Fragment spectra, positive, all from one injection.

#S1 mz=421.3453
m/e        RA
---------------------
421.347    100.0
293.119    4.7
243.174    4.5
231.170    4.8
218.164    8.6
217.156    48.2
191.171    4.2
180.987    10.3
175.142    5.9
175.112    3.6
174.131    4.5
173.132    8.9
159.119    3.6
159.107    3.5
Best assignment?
Best ion formula, uncertain: C30H45O+. This scan alone may not settle the call. It comes off at 8.7 min.

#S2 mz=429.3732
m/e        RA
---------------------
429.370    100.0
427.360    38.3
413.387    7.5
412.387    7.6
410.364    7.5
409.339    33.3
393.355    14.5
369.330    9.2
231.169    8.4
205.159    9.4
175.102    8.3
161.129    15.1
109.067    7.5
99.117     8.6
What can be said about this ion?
Best ion formula, uncertain: C29H49O2+. This scan alone may not settle the call. It comes off at 8.7 min.

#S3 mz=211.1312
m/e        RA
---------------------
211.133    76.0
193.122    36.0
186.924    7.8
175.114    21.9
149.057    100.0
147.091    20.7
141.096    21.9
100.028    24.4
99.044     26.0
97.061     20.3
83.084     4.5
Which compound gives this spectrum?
Best ion formula, uncertain: C12H19O3+. This scan alone may not settle the call. It comes off at 8.8 min.

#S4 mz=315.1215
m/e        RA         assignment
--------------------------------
313.262    12.0
212.973    16.1
163.154    18.5
150.059    21.3
149.061    100.0      C9H9O2+ (piece *CCOC(=O)c1ccccc1)
149.016    7.1
Identity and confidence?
Likely Diethylene glycol dibenzoate, O=C(OCCOCCOC(=O)c1ccccc1)c1ccccc1 (C18H18O5, [M+H]+). This scan alone may not settle the call. Estimated probability 0.83. It comes off at 8.8 min.
Possible structures for C18H18O5 [M+H]+ (probability): 83% Diethylene glycol dibenzoate, O=C(OCCOCCOC(=O)c1ccccc1)c1ccccc1 | 17% not listed

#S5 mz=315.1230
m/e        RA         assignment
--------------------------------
241.097    15.7
183.027    16.8       C8H7O5+ (loss of C10H12)
159.907    5.0
150.063    46.2
149.058    100.0      C9H9O2+ (piece *CCOC(=O)c1ccccc1)
149.033    11.8
126.846    7.8
105.033    15.1       C7H5O+ benzoyl
Best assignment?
Likely Diethylene glycol dibenzoate, O=C(OCCOCCOC(=O)c1ccccc1)c1ccccc1 (C18H18O5, [M+H]+). Estimated probability 0.85. It comes off at 8.8 min.
Possible structures for C18H18O5 [M+H]+ (probability): 85% Diethylene glycol dibenzoate, O=C(OCCOCCOC(=O)c1ccccc1)c1ccccc1 | 15% not listed

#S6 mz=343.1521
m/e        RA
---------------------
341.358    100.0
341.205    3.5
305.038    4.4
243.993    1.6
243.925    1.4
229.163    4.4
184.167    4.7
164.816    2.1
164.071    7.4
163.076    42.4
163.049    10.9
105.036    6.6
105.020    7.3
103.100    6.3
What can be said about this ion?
Best ion formula, uncertain: C20H23O5+. This scan alone may not settle the call. Some main peaks are unassigned, so the spectrum may be mixed. It comes off at 8.9 min.

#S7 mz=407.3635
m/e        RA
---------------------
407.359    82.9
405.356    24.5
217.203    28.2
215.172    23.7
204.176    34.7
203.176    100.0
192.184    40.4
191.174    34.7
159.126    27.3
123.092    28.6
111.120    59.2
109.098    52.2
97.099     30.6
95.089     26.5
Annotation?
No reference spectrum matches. No formula scored well. By mass alone: 123.092 C7H11N2+, 97.099 C7H13+. It comes off at 8.9 min.

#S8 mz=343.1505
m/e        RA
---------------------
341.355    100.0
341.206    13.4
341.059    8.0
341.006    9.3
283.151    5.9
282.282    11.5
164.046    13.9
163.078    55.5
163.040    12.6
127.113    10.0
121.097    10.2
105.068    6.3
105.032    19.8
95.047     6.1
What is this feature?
Best ion formula, uncertain: C20H23O5+. This scan alone may not settle the call. Some main peaks are unassigned, so the spectrum may be mixed. It comes off at 8.9 min.

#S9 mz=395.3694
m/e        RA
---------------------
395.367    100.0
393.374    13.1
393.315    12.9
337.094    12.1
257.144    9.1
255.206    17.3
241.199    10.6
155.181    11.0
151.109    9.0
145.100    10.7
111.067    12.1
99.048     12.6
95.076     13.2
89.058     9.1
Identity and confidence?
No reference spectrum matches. No formula scored well. By mass alone: 89.058 C4H9O2+. It comes off at 9.0 min.

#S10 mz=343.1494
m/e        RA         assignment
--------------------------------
341.305    5.5
341.272    11.4
341.229    6.9
327.207    4.4
325.119    6.0
283.231    4.4
282.255    8.8
273.203    7.3
164.080    32.3
163.871    4.6
163.075    100.0      C10H11O2+ (piece *CC(C)OC(=O)c1ccccc1)
163.042    5.7
109.091    9.0
105.034    14.5       C7H5O+ benzoyl
What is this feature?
Likely Di(propylene glycol) dibenzoate, CC(COCC(C)OC(=O)c1ccccc1)OC(=O)c1ccccc1 (C20H22O5, [M+H]+). This scan alone may not settle the call. Estimated probability 0.74. It comes off at 9.1 min.
Possible structures for C20H22O5 [M+H]+ (probability): 74% Di(propylene glycol) dibenzoate, CC(COCC(C)OC(=O)c1ccccc1)OC(=O)c1ccccc1 | 3% 2-(2-benzoyloxypropoxy)propyl benzoate, CC(COC(=O)c1ccccc1)OCC(C)OC(=O)c1ccccc1 | 23% not listed

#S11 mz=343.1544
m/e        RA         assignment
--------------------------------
341.344    14.4
340.353    3.9
267.092    13.7
259.239    18.0
221.772    7.0
167.177    8.5
164.078    15.5
163.074    100.0      C10H11O2+ (piece *CC(C)OC(=O)c1ccccc1)
163.035    24.3
124.088    8.1
105.033    48.2       C7H5O+ benzoyl
105.015    17.6
Identity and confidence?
Likely Di(propylene glycol) dibenzoate, CC(COCC(C)OC(=O)c1ccccc1)OC(=O)c1ccccc1 (C20H22O5, [M+H]+). This scan alone may not settle the call. Estimated probability 0.78. It comes off at 9.1 min.
Possible structures for C20H22O5 [M+H]+ (probability): 78% Di(propylene glycol) dibenzoate, CC(COCC(C)OC(=O)c1ccccc1)OC(=O)c1ccccc1 | 3% 2-(2-benzoyloxypropoxy)propyl benzoate, CC(COC(=O)c1ccccc1)OCC(C)OC(=O)c1ccccc1 | 19% not listed

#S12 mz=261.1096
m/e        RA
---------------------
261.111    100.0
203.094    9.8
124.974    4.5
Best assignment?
Best ion formula, uncertain: C15H17O4+. This scan alone may not settle the call. It comes off at 9.1 min.

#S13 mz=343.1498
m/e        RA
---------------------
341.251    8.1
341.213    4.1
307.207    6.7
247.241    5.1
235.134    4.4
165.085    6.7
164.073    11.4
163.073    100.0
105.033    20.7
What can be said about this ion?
Best ion formula, uncertain: C20H23O5+. This scan alone may not settle the call. Some main peaks are unassigned, so the spectrum may be mixed. It comes off at 9.2 min.

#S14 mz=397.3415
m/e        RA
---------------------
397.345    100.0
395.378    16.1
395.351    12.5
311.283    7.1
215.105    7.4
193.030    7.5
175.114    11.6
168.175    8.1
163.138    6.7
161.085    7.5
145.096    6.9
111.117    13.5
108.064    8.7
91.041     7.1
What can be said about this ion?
Best ion formula, uncertain: C28H45O+. This scan alone may not settle the call. It comes off at 9.4 min.

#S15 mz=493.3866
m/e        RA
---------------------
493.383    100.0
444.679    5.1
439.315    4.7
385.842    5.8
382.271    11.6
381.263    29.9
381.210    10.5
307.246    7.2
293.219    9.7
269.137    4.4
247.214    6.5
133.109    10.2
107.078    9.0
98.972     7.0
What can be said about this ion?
Best ion formula, uncertain: C28H54NaO5+. This scan alone may not settle the call. It comes off at 9.5 min.

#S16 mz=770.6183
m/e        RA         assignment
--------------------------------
754.609    11.1
753.608    49.0
752.600    80.8       C44H82NO8+ (loss of H2O)
752.505    14.6
591.555    17.5
591.536    16.4       C38H71O4+ (loss of C6H13NO5)
590.549    67.8       C38H72NO3+ (loss of C6H12O6)
573.543    8.8
572.529    17.7       C34H70NO5+ (loss of C10H14O4)
280.262    18.1       C18H34NO+
264.255    7.6
263.256    15.9
262.251    100.0      C18H32N+
250.256    10.3       C17H32N+
What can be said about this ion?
A weak lead: HexCer 38:2;O3, C44H83NO9, [M+H]+. Estimated probability 0.51. It comes off at 9.5 min.

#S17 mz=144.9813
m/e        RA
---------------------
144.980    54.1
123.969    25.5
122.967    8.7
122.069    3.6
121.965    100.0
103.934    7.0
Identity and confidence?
Best ion formula, uncertain: C2H7ClO3P+. Some main peaks are unassigned, so the spectrum may be mixed. It comes off at 9.9 min.

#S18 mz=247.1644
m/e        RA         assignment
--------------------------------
247.164    80.8       precursor
230.135    8.3
217.128    5.2
213.009    6.4
200.862    5.9
190.123    4.8
189.110    6.6
189.068    7.2
166.118    10.2
147.090    6.3        C9H11N2+ (loss of C3H8N4)
125.089    11.5
125.068    3.9
124.087    100.0      C6H10N3+ (loss of C6H9N3)
80.950     7.7
Identity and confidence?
Best ion formula, uncertain: C12H19N6+. This scan alone may not settle the call. Estimated probability 0.86. It comes off at 9.9 min.

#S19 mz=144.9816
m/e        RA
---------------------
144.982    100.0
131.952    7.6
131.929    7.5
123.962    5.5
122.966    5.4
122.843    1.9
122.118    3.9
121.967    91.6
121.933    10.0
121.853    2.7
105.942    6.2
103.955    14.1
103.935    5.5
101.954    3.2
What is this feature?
Reads as inorganic or metal-containing ion. Estimated probability 0.80. It comes off at 9.9 min.

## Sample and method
Source given for the study: environmental samples
Instrument: maXis
Study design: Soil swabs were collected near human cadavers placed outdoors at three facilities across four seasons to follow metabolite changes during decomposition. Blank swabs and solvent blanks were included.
This injection: setting: temperate forest facility; method: reverse phase C18, positive ESI, maXis II; treatment: cadaver decomposition; material: soil swab near human cadaver
Data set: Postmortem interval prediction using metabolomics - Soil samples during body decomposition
